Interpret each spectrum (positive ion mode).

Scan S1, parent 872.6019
104.1069 / 10000 (C5H14NO+) | 132.1017 / 3760 (C6H14NO2+) | 178.1072 / 571 (C7H16NO4+) | 544.3638 / 362 | 872.6022 / 9077 (precursor).
Interpretation: Ion formula probably C54H82NO8+. Observed at 20.4 min.

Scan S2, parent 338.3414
69.0698 / 803 (C5H9+) | 81.0697 / 695 (C6H9+) | 83.0854 / 1671 (C6H11+) | 86.0599 / 398 (C4H8NO+) | 93.0697 / 573 (C7H9+) | 95.0853 / 942 (C7H11+) | 97.1012 / 1471 (C7H13+) | 100.0759 / 789 (C5H10NO+) | 107.0854 / 548 (C8H11+) | 109.1013 / 550 (C8H13+) | 111.0802 / 497 (C7H11O+) | 114.0914 / 724 (C6H12NO+) | 125.0961 / 359 (C8H13O+) | 135.1171 / 630 (C10H15+) | 149.1327 / 381 (C11H17+) | 156.1380 / 232 (C9H18NO+) | 184.1690 / 215 (C11H22NO+) | 212.2014 / 222 (C13H26NO+) | 254.2484 / 205 (C16H32NO+ loss of C6H12) | 303.3050 / 782 (C22H39+ loss of H2O + NH3) | 321.3152 / 1753 (C22H41O+ loss of NH3) | 338.3415 / 10000 (precursor).
Interpretation: Ion C22H44NO+, likely [M+H]+ of C22H43NO; structure open. Likely class: Fatty Acyls. Confidence 0.94. Observed at 19.2 min.

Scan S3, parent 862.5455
95.0850 / 352 | 137.0596 / 2111 (C8H9O2+) | 184.0734 / 3193 | 207.1384 / 370 | 259.2060 / 1078 (C18H27O+) | 277.2164 / 1628 (C18H29O2+) | 305.2115 / 10000 (C19H29O3+) | 341.3055 / 612 (C21H41O3+) | 392.2430 / 676 (C22H34NO5+) | 645.5087 / 1304 (C40H69O6+) | 677.5347 / 1344 (C41H73O7+) | 830.5168 / 1141 (C43H77NO12P+ loss of CH4O) | 862.5433 / 5791 (precursor).
Interpretation: Ion formula probably C44H81NO13P+. Confidence 0.52. Observed at 19.3 min.
Structure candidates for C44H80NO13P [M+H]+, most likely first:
CCCCCCCCCCCCCCCCCC(=O)OCC(COP(=O)(O)OCC(N)C(=O)O)OC(=O)CCCCCCC1C(O)CC(=O)C1C=CC(O)CCCCC 7%
CCCCCCCCCCCCCCCCCC(=O)OC(COC(=O)CCCCCCC1C(=O)CC(O)C1C=CC(O)CCCCC)COP(=O)(O)OCC(N)C(=O)O 5%
other 88%

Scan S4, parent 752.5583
81.0699 / 2595 (C6H9+) | 95.0856 / 2488 (C7H11+) | 105.0698 / 1307 (C8H9+) | 109.1012 / 1315 (C8H13+) | 117.0700 / 739 (C9H9+) | 119.0854 / 1936 (C9H11+) | 129.0555 / 1137 | 133.1015 / 1711 (C10H13+) | 147.1169 / 878 (C11H15+) | 184.0739 / 1479 | 203.1797 / 1388 (C15H23+) | 257.2264 / 798 (C19H29+) | 280.2644 / 1190 | 294.3159 / 1962 (C20H40N+) | 307.3009 / 1396 | 361.2742 / 10000 (C23H37O3+) | 392.2925 / 5542 | 484.2821 / 1318 (C25H43NO6P+) | 572.5041 / 1996 (C37H66NO3+) | 611.5395 / 2344 (C41H71O3+) | 734.5555 / 1393 | 752.5579 / 9688 (precursor).
Interpretation: Ion formula probably C43H79NO7P+. Likely class: Glycerophospholipids. Confidence 0.71. Observed at 20.1 min.

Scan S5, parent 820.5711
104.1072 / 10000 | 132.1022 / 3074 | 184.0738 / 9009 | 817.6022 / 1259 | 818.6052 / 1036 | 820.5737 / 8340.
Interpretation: Low-mass fragments fit 132.1022 C6H14NO2+, 104.1072 C5H14NO+. Often a marker: 104.1072 (choline); isomers are possible. Observed at 20.1 min.

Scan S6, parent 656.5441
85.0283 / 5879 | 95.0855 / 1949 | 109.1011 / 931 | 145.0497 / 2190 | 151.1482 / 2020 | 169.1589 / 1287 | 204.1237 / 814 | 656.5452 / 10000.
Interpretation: Low-mass fragments fit 169.1589 C11H21O+, 151.1482 C11H19+, 109.1011 C8H13+, 95.0855 C7H11+, 85.0283 C4H5O2+. Observed at 20.4 min.

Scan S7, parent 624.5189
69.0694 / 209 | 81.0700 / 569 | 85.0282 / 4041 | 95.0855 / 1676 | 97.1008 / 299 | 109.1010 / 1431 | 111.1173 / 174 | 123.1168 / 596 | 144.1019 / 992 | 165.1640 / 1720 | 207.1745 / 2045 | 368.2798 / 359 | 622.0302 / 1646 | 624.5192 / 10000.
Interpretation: Candidate ion formulas, none certain: C37H70NO6+, score 0.74. Under C37H70NO6+: assigned ions: 368.2798 C21H38NO4+, 207.1745 C14H23O+, 165.1640 C12H21+, 123.1168 C9H15+, 111.1173 C8H15+, 109.1010 C8H13+, 97.1008 C7H13+, 95.0855 C7H11+, 85.0282 C4H5O2+, 81.0700 C6H9+, 69.0694 C5H9+. Observed at 20.4 min.

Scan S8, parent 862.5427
137.0598 / 2056 (C8H9O2+) | 184.0735 / 3972 | 207.9984 / 309 | 277.2159 / 1758 (C18H29O2+) | 305.2116 / 10000 (C19H29O3+) | 645.5095 / 1362 | 677.5329 / 1191 (C41H73O7+) | 830.5175 / 1166 (C43H77NO12P+ loss of CH4O) | 862.5430 / 5356 (precursor).
Interpretation: Ion formula probably C44H81NO13P+. Confidence 0.52. Observed at 19.3 min.
Structure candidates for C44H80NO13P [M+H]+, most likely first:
CCCCCCCCCCCCCCCCCC(=O)OCC(COP(=O)(O)OCC(N)C(=O)O)OC(=O)CCCCCCC1C(O)CC(=O)C1C=CC(O)CCCCC 7%
CCCCCCCCCCCCCCCCCC(=O)OC(COC(=O)CCCCCCC1C(=O)CC(O)C1C=CC(O)CCCCC)COP(=O)(O)OCC(N)C(=O)O 5%
other 88%

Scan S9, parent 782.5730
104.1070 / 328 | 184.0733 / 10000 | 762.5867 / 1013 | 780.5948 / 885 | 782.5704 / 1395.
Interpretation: Ion C44H81NO8P+, likely [M+H]+ of C44H80NO8P; structure open. Likely class: Glycerophospholipids. A better scan would help confirm this. Confidence 0.82. Observed at 19.7 min.

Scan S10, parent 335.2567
83.0855 / 7256 (C6H11+) | 95.0856 / 5010 (C7H11+) | 97.1009 / 6362 (C7H13+) | 109.1018 / 2844 | 121.1014 / 2869 (C9H13+) | 135.1162 / 2435 (C10H15+) | 321.3160 / 10000.
Interpretation: The ion is C21H35O3+. A better scan would help confirm this. Confidence 0.92. Observed at 19.2 min.

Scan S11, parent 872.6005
104.1069 / 9180 (C5H14NO+) | 132.1018 / 3328 (C6H14NO2+) | 178.1072 / 488 (C7H16NO4+) | 372.3839 / 312 | 872.6027 / 10000 (precursor).
Interpretation: Ion formula probably C54H82NO8+. Observed at 20.4 min.

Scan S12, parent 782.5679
86.0963 / 457 (C5H12N+) | 184.0730 / 10000 | 762.5854 / 898 | 780.5927 / 1027 | 782.5682 / 1379 (precursor).
Interpretation: Ion C44H81NO8P+, likely [M+H]+ of C44H80NO8P; structure open. Likely class: Glycerophospholipids. Confidence 0.94. Observed at 19.6 min.

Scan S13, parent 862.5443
184.0736 / 4705 | 207.9986 / 486 (C5H7NO6P+) | 305.2115 / 10000 (C19H29O3+) | 392.2416 / 661 (C22H34NO5+) | 645.5081 / 1429 (C40H69O6+) | 677.5328 / 1572 (C41H73O7+) | 830.5155 / 914 (C43H77NO12P+ loss of CH4O) | 862.5417 / 6094 (precursor).
Interpretation: Ion formula probably C44H81NO13P+. Confidence 0.52. Observed at 19.6 min.
Structure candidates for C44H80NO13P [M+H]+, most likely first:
CCCCCCCCCCCCCCCCCC(=O)OCC(COP(=O)(O)OCC(N)C(=O)O)OC(=O)CCCCCCC1C(O)CC(=O)C1C=CC(O)CCCCC 7%
CCCCCCCCCCCCCCCCCC(=O)OC(COC(=O)CCCCCCC1C(=O)CC(O)C1C=CC(O)CCCCC)COP(=O)(O)OCC(N)C(=O)O 5%
other 88%

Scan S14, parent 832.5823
104.1069 / 1489 (C5H14NO+) | 184.0732 / 10000 | 786.5499 / 387 | 832.5828 / 3826 (precursor).
Interpretation: Ion C48H83NO8P+, likely [M+H]+ of C48H82NO8P; structure open. Likely class: Glycerophospholipids. Confidence 0.81. Observed at 19.7 min.

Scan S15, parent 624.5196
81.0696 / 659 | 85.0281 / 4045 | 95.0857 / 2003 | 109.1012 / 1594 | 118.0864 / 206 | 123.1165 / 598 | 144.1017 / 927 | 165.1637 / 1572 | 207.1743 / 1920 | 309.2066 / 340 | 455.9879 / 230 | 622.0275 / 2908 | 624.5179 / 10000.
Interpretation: Low-mass fragments fit 165.1637 C12H21+, 144.1017 C7H14NO2+, 123.1165 C9H15+, 118.0864 C5H12NO2+, 109.1012 C8H13+, 95.0857 C7H11+, 85.0281 C4H5O2+, 81.0696 C6H9+. Observed at 20.2 min.

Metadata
Sample origin: Orbicella faveolata
Acquired on: impact II
Preparation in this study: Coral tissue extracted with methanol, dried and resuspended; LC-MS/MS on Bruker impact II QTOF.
Sample: time: Fall; material: coral tissue extract; setting: ECA; health: healthy (SCTLD absent); treatment: amoxicillin
Data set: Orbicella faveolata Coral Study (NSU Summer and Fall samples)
